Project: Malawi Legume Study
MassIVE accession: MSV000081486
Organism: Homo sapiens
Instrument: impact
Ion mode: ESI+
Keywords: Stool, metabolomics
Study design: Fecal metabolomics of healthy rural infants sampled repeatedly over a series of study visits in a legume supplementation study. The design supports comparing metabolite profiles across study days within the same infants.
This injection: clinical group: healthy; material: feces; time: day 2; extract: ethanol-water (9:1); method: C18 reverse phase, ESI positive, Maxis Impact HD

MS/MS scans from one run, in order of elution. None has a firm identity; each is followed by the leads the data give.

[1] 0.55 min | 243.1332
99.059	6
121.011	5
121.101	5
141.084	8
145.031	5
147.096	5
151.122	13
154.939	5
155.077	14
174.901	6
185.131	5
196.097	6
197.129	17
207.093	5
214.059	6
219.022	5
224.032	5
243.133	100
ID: The ion is C11H19N2O4+. A better scan would help confirm this.

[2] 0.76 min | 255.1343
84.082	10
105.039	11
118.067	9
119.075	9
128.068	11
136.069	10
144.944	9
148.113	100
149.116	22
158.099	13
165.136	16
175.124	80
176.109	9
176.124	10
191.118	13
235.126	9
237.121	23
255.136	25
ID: Ion C12H19N2O4+, likely [M+H]+ of C12H18N2O4; structure open. Confidence 0.83.
Peaks: 84.082 = C5H10N+; 148.113 = C10H14N+; 175.124 = C11H15N2+; 191.118 = C11H15N2O+; 255.136 = C12H19N2O4+ (precursor)
Chance of each structure for C12H18N2O4 [M+H]+: pyrraline, NC(CCCCn1c(C=O)ccc1CO)C(=O)O (45%); other (55%)

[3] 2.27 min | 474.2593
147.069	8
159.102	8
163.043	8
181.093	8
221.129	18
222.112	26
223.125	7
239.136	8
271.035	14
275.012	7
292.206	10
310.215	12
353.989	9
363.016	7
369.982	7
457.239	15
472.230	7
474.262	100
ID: Tentative composition C25H36N3O6+. A better scan would help confirm this. Confidence 0.76.
Peaks: 159.102 = C8H15O3+; 221.129 = C12H17N2O2+; 222.112 = C12H16NO3+; 223.125 = C15H15N2+; 292.206 = C21H26N+; 474.262 = C25H36N3O6+ (precursor)

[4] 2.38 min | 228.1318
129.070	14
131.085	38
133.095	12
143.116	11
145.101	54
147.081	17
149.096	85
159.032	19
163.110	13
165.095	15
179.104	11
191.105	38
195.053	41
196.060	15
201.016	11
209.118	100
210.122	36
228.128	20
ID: [M+H]+ of C12H18O4; a weak lead is 12-hydroxyjasmonic acid, O=C(O)CC1CCC(=O)C1CC=CCCO or something close to it. What was isolated is the M+1 isotope of that ion. Confidence 0.59.

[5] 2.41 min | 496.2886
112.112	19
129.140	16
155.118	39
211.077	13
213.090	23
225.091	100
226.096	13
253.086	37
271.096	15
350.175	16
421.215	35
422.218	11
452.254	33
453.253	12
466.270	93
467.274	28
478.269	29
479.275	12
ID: By mass alone: 129.140 C7H17N2+, 112.112 C7H14N+. No confident formula. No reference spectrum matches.

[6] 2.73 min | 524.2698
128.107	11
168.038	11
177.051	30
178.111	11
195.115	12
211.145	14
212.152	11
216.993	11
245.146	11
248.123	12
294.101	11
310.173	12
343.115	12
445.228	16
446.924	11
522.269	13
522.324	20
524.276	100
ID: Tentative composition C27H39N3NaO6+. Another ion of the same compound would help confirm this. Confidence 0.62.
Peaks: 128.107 = C7H14NO+; 168.038 = C4H7N3NaO3+; 245.146 = C9H22N2NaO4+; 310.173 = C13H25N3NaO4+; 343.115 = C17H20NaO6+; 445.228 = C22H34N2NaO6+; 524.276 = C27H39N3NaO6+ (precursor)

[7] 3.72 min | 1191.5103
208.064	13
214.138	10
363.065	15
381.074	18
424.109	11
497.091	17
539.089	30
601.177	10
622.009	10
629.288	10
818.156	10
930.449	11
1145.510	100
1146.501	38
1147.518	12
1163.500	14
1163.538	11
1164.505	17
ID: Losses from the precursor: HCN to 1164.505, CO2 to 1147.518, CH2O2 to 1145.510. No confident formula. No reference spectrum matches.

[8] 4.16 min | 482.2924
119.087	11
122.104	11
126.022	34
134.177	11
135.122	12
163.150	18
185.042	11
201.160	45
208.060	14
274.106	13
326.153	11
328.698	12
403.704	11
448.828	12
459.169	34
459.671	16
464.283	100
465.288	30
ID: Tentative composition C26H44NO5S+. Another ion of the same compound would help confirm this. Much of the strong signal is not assigned to this ion.

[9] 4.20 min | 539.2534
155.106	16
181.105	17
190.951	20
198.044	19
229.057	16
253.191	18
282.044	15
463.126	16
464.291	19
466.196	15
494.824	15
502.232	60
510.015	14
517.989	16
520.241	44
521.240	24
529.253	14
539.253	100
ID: Losses from the precursor: H2O to 521.240. No confident formula. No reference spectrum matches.

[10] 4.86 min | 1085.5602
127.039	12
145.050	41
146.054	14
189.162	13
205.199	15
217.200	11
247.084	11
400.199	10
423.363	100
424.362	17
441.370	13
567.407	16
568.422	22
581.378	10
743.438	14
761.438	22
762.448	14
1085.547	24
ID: Tentative composition C54H85O22+. Confidence 0.58.
Peaks: 127.039 = C6H7O3+; 145.050 = C6H9O4+; 189.162 = C14H21+; 423.363 = C30H47O+; 441.370 = C30H49O2+; 761.438 = C38H65O15+; 1085.547 = C54H85O22+ (precursor)
Chance of each structure for C54H84O22 [M+H]+: CC1=C(O)C(=O)CC(OC2CC(C)(C)CC3C4=CCC5C6(C)CCC(OC7OC(C(=O)O)C(O)C(O)C7OC7OC(CO)C(O)C(O)C7OC7OC(CO)C(O)C(O)C7O)C(C)(CO)C6CCC5(C)C4(C)CCC23C)O1 (22%); other (78%)

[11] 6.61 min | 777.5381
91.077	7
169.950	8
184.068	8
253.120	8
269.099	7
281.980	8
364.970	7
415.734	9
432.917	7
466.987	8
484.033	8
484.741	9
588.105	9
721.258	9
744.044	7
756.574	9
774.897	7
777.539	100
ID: Tentative composition C40H78N2O10P+. A better scan would help confirm this.
